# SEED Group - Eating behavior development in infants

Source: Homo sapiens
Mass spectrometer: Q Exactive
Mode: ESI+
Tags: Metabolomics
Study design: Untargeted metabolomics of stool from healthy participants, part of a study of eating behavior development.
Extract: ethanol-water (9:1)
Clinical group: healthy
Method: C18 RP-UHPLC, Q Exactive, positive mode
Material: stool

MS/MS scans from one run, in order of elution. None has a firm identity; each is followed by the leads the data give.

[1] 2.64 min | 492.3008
(177.1125, 39), (175.0967, 47) [C8H15O4+], (157.0862, 40), (133.0860, 183), (131.0703, 127) [C6H11O3+],
(113.0597, 164) [C6H9O2+], (95.0491, 42) [C6H7O+], (89.0598, 312) [C4H9O2+], (87.0442, 999) [C4H7O2+], (73.0287, 47) [C3H5O2+]
Identity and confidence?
[M+NH4]+ of C20H42O12; a weak lead is OCCOCCOCCOCCOCCOOCCOCCOCCOCCOCCO or something close to it. Class: Organooxygen compounds. (p = 0.52).
Possible structures for C20H42O12 [M+NH4]+ (probability): OCCOCCOCCOCCOCCOOCCOCCOCCOCCOCCO: 0.20 | something else: 0.80

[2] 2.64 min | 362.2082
(303.1414, 70), (282.1206, 146), (275.1096, 113), (247.1441, 158) [C14H19N2O2+], (219.1494, 515) [C13H19N2O+],
(120.0808, 858) [C8H10N+], (116.0707, 999) [C5H10NO2+], (86.0966, 65) [C5H12N+], (72.0811, 530) [C4H10N+], (70.0654, 178) [C4H8N+]
Identity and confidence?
[M+H]+ of C19H27N3O4; a weak lead is Val-Phe-Pro, CC(C)C(N)C(=O)NC(Cc1ccccc1)C(=O)N1CCCC1C(=O)O or something close to it. Class: Carboxylic acids and derivatives. (p = 0.51).
Possible structures for C19H27N3O4 [M+H]+ (probability): Val-Phe-Pro, CC(C)C(N)C(=O)NC(Cc1ccccc1)C(=O)N1CCCC1C(=O)O: 0.43 | something else: 0.57

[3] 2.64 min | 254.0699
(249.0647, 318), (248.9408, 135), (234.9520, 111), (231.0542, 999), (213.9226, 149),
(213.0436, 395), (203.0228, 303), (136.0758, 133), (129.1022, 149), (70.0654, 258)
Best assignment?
Reads as metal adduct ion. (p = 0.53)

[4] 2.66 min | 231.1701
(226.9664, 69), (208.9552, 311), (184.1697, 111), (132.1020, 68) [C6H14NO2+], (121.0648, 147) [C8H9O+],
(111.0918, 95) [C6H11N2+], (86.0966, 838) [C5H12N+], (84.9598, 121), (84.0446, 70) [C4H6NO+], (72.0811, 999) [C4H10N+]
What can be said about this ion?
[M+H]+ of C11H22N2O3; a weak lead is ValylIsoleucine, CCC(C)C(NC(=O)C(N)C(C)C)C(=O)O or something close to it. Class: Carboxylic acids and derivatives. (p = 0.51)

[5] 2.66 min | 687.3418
(687.3419, 999) [C28H56NaO17+ (precursor)], (526.2930, 25), (525.2880, 198) [C22H46NaO12+], (89.0598, 9) [C4H9O2+]
Which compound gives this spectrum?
Likely formula C28H56O17 ([M+Na]+, ion C28H56NaO17+). (p = 0.78).
Possible structures for C28H56O17 [M+Na]+ (probability): OCCOCCOCCOCCOCCOCCOCCOCCOCCOCCOCCOC1OC(CO)C(O)C(O)C1O (in silico): 0.18 | something else: 0.82

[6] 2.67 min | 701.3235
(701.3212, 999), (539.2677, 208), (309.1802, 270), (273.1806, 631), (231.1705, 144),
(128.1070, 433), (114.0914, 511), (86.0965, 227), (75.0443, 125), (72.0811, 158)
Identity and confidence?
Small ions: 128.1070 C7H14NO+, 114.0914 C6H12NO+, 86.0965 C5H12N+, 75.0443 C3H7O2+, 72.0811 C4H10N+. Possible markers: 86.0965 (leucine or isoleucine immonium).

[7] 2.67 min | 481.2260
(481.2213, 999) [C19H38NaO12+ (precursor)], (449.1998, 72) [C18H34NaO11+], (423.2201, 85) [C17H36NaO10+], (419.1876, 51) [C17H32NaO10+], (407.1895, 106),
(393.2100, 551), (363.1635, 117), (349.1838, 177) [C14H30NaO8+], (305.1562, 58) [C12H26NaO7+], (275.1096, 62) [C10H20NaO7+]
What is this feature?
Ion formula probably C19H38NaO12+. Another ion of the same compound would help confirm this. (p = 0.74)

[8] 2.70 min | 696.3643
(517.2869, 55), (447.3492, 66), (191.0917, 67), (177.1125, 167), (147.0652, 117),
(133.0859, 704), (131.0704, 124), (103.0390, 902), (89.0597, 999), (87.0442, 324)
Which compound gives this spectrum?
Ranked ion formulas (unconfirmed): C28H58NO18+ (96% of fragment height). Small ions: 131.0704 C6H11O3+, 103.0390 C4H7O3+, 89.0597 C4H9O2+, 87.0442 C4H7O2+. Possible markers: 89.0597 (polyethylene glycol unit).

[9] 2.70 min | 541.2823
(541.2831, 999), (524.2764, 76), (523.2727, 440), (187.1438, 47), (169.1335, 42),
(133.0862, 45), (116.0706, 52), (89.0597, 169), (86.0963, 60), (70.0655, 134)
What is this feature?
Ranked ion formulas (unconfirmed): C20H41N6O11+ (94% of fragment height). Losses from the precursor: H2O to 523.2727. Small ions: 169.1335 C9H17N2O+, 116.0706 C5H10NO2+, 89.0597 C4H9O2+, 86.0963 C5H12N+, 70.0655 C4H8N+. Possible markers: 89.0597 (polyethylene glycol unit), 70.0655 (proline immonium).

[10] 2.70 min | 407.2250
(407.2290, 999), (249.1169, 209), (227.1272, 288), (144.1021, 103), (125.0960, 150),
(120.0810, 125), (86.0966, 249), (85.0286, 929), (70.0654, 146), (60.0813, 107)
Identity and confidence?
Small ions: 144.1021 C7H14NO2+, 125.0960 C8H13O+, 120.0810 C8H10N+, 86.0966 C5H12N+, 85.0286 C4H5O2+, 70.0654 C4H8N+, 60.0813 C3H10N+. Possible markers: 86.0966 (leucine or isoleucine immonium), 85.0286 (the acylcarnitine marker), 70.0654 (proline immonium).

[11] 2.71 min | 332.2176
(268.0906, 34), (201.1234, 160) [C9H17N2O3+], (174.1322, 40), (173.1286, 999) [C8H17N2O2+], (132.1020, 36),
(128.1071, 69) [C7H14NO+], (105.0658, 26), (87.0554, 73) [C3H7N2O+], (86.0965, 297) [C5H12N+], (60.0448, 57) [C2H6NO+]
Best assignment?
[M+H]+ of C15H29N3O5; a weak lead is Ser-Ile-Leu, CCC(C)C(NC(=O)C(N)CO)C(=O)NC(CC(C)C)C(=O)O or something close to it. Class: Carboxylic acids and derivatives. (p = 0.51).
Possible structures for C15H29N3O5 [M+H]+ (probability): Ser-Ile-Ile, CCC(C)C(NC(=O)C(NC(=O)C(N)CO)C(C)CC)C(=O)O: 0.16 | Ser-Ile-Leu, CCC(C)C(NC(=O)C(N)CO)C(=O)NC(CC(C)C)C(=O)O: 0.10 | Ser-Leu-Leu, CC(C)CC(NC(=O)C(CC(C)C)NC(=O)C(N)CO)C(=O)O: 0.04 | Ser-Leu-Ile, CCC(C)C(NC(=O)C(CC(C)C)NC(=O)C(N)CO)C(=O)O: 0.04 | something else: 0.66

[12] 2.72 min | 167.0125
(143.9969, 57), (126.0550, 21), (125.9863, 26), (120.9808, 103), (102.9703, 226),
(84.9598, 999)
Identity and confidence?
Reads as calcium adduct ion (CaC5H7N2O2+). (p = 0.89)

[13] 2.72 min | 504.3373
(504.3378, 35) [C22H50NO11+ (precursor)], (459.2804, 95) [C20H43O11+], (221.1386, 33), (177.1122, 190) [C8H17O4+], (133.0860, 688),
(131.0702, 29), (103.0390, 55) [C4H7O3+], (89.0598, 999) [C4H9O2+], (87.0441, 85) [C4H7O2+]
Annotation?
Tentatively CCOCCOCCOCCOCCOCCOCCOCCOCCOCCOCCO (C22H46O11, [M+NH4]+). Class: Organooxygen compounds. (p = 0.64).
Possible structures for C22H46O11 [M+NH4]+ (probability): CCOCCOCCOCCOCCOCCOCCOCCOCCOCCOCCO: 0.64 | OCCOCCOCCOCCOCCCCOCCOCCOCCOCCOCCO: 0.03 | something else: 0.33

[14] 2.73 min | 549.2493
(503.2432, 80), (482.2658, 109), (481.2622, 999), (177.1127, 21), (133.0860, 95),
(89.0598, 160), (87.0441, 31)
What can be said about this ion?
Ranked ion formulas (unconfirmed): C27H42NaO8S+ (100% of fragment height). Top candidate: [M+Na]+ of C27H42O8S. If C27H42NaO8S+: assigned ions: 503.2432 C26H40NaO6S+, 481.2622 C26H41O6S+.

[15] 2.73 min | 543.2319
(498.2307, 85), (497.2272, 999) [C25H34N2NaO7+], (453.2013, 85), (303.1108, 81) [C17H16N2NaO2+], (277.0956, 270) [C15H14N2NaO2+],
(251.0801, 158) [C13H12N2NaO2+], (233.0698, 353) [C15H9N2O+], (207.0542, 194), (189.0435, 113), (163.0279, 106)
Annotation?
Ion formula probably C26H36N2NaO9+. Another ion of the same compound would help confirm this. (p = 0.70)
